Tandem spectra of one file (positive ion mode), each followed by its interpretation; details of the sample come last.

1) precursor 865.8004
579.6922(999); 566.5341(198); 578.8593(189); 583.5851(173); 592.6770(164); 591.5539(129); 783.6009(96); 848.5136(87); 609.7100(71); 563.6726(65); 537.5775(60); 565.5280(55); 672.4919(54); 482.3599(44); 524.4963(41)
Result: Tentative composition C53H105N2O6+. A better scan would help confirm this. Elutes at 28.3 min.

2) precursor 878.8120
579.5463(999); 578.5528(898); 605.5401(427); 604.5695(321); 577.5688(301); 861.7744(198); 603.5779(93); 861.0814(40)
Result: Tentative composition C55H106NO6+. The selected precursor is its M+2 isotope peak. Estimated probability 0.87. Elutes at 28.3 min.

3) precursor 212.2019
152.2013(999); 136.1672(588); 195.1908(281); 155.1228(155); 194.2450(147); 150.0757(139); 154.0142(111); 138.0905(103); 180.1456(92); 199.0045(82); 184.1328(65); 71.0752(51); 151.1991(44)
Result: Tentative composition C13H26NO+. Some main peaks are unassigned, so the spectrum may be mixed. Elutes at 28.9 min.

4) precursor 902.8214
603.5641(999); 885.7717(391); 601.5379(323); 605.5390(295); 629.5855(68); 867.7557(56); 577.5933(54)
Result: Composition C57H108NO6+; not identified further. Elutes at 28.4 min.

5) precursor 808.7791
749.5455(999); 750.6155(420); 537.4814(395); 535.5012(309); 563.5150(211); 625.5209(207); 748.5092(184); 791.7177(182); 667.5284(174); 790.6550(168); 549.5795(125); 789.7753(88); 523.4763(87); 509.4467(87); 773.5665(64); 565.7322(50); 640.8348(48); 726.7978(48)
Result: Tentative composition C51H102NO5+. Some main peaks are unassigned, so the spectrum may be mixed. Elutes at 28.6 min.

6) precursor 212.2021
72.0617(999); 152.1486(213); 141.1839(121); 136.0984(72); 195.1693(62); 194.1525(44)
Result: Tentative composition C13H26NO+. A better scan would help confirm this. Some main peaks are unassigned, so the spectrum may be mixed. Elutes at 28.4 min.

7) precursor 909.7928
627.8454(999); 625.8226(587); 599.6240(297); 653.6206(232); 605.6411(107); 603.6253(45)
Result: Composition C57H106NaO6+; not identified further. A better scan would help confirm this. Elutes at 28.7 min.

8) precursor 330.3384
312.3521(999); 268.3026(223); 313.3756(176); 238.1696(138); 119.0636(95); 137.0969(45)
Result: Composition C20H44NO2+; not identified further. Some main peaks are unassigned, so the spectrum may be mixed. Elutes at 28.5 min.

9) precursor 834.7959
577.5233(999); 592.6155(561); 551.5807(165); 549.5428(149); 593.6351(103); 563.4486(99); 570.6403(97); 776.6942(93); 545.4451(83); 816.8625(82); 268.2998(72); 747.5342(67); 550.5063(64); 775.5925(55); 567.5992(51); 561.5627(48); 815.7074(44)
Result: Tentative composition C53H104NO5+. Likely class: Glycerolipids. Estimated probability 0.83. Elutes at 28.9 min.
Peaks:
- 551.5807 C37H75O2+
- 561.5627 C38H73O2+
- 577.5233 C37H69O4+

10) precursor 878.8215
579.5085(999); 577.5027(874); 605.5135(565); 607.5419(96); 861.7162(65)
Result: Tentative composition C55H108NO6+. Some main peaks are unassigned, so the spectrum may be mixed. Elutes at 28.9 min.

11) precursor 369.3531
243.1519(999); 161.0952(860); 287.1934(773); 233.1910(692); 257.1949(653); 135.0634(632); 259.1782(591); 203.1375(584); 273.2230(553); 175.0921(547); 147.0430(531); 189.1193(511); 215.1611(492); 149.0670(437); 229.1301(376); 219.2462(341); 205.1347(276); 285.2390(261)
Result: Composition C27H45+; not identified further. A better scan would help confirm this. Some main peaks are unassigned, so the spectrum may be mixed. Elutes at 28.6 min.

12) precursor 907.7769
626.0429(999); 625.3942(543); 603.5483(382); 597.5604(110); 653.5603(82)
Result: Composition C57H104NaO6+; not identified further. A better scan would help confirm this. Elutes at 28.2 min.

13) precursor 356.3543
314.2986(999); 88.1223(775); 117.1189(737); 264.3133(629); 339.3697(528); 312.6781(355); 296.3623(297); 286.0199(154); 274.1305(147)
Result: Tentative composition C22H46NO2+. Elutes at 28.7 min.

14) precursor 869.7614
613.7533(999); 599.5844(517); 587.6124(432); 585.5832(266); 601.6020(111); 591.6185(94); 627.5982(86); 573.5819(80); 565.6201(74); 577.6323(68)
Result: Tentative composition C56H101O6+. A better scan would help confirm this. Elutes at 28.5 min.

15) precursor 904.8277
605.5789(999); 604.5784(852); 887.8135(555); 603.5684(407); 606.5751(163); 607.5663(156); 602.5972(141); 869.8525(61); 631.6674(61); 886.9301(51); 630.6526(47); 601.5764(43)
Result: Composition C57H108NO6+; not identified further. The selected precursor is its M+2 isotope peak. Elutes at 28.3 min.

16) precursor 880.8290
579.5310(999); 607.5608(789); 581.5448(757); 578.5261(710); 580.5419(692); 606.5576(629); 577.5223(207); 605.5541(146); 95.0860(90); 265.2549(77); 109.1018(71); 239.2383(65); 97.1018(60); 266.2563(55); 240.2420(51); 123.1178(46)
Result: Composition C55H108NO6+; not identified further. The selected precursor is its M+2 isotope peak. Elutes at 28.7 min.

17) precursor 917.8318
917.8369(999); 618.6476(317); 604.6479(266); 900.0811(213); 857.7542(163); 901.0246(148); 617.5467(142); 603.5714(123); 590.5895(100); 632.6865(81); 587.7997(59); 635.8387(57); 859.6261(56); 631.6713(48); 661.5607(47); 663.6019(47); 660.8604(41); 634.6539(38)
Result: Tentative composition C57H109N2O6+. Another ion of the same compound would help confirm this. Elutes at 28.4 min.

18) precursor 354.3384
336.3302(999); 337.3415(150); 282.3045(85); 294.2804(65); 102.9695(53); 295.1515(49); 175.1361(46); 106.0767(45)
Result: Tentative composition C22H44NO2+. Elutes at 28.6 min.

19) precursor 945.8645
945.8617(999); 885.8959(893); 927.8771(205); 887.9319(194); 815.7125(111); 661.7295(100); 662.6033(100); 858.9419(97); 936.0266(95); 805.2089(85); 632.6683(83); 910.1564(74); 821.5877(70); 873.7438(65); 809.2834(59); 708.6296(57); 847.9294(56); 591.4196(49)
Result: Tentative composition C59H113N2O6+. Another ion of the same compound would help confirm this. Elutes at 28.7 min.

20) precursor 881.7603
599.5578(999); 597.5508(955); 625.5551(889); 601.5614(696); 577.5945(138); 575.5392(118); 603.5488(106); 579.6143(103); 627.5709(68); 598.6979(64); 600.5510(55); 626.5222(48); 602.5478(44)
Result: Composition C55H102NaO6+; not identified further. Likely class: Glycerolipids. A better scan would help confirm this. Estimated probability 0.96. Elutes at 28.4 min.
Peaks:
- 575.5392 C36H72NaO3+
- 577.5945 C39H77O2+
- 597.5508 C37H73O5+
- 625.5551 C40H74NaO3+
- 627.5709 C40H76NaO3+

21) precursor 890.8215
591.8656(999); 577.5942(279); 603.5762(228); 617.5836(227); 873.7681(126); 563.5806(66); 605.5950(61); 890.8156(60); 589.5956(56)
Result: Tentative composition C56H108NO6+. Some main peaks are unassigned, so the spectrum may be mixed. Elutes at 28.4 min.

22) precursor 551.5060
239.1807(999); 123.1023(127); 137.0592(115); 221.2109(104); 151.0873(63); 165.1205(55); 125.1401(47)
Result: Composition C35H67O4+; not identified further. Likely class: Glycerolipids. A better scan would help confirm this. Estimated probability 0.98. Elutes at 28.3 min.
Peaks:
- 239.1807 C18H23+

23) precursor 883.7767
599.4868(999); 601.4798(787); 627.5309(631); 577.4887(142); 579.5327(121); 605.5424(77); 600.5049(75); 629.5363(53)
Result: Composition C55H104NaO6+; not identified further. A better scan would help confirm this. Elutes at 28.9 min.

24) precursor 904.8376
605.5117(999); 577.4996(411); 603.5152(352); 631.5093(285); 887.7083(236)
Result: Tentative composition C57H110NO6+. Some main peaks are unassigned, so the spectrum may be mixed. Elutes at 28.7 min.

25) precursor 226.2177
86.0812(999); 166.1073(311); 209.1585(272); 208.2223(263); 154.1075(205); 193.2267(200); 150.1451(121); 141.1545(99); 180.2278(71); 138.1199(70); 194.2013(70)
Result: Tentative composition C14H28NO+. A better scan would help confirm this. Some main peaks are unassigned, so the spectrum may be mixed. Elutes at 28.6 min.

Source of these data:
Source: Homo sapiens
Instrument: LTQ Orbitrap Velos
Preparation in this study: Bligh-Dyer chloroform/methanol/water extraction with internal standards; reverse-phase CSH C18 LC-MS/MS on Velos Orbitrap, positive mode, 34 min gradient.
Treatment: viral protein NSP9 plasmid
Strain: HEK293T
Material: cells
Time: 48 h
Project: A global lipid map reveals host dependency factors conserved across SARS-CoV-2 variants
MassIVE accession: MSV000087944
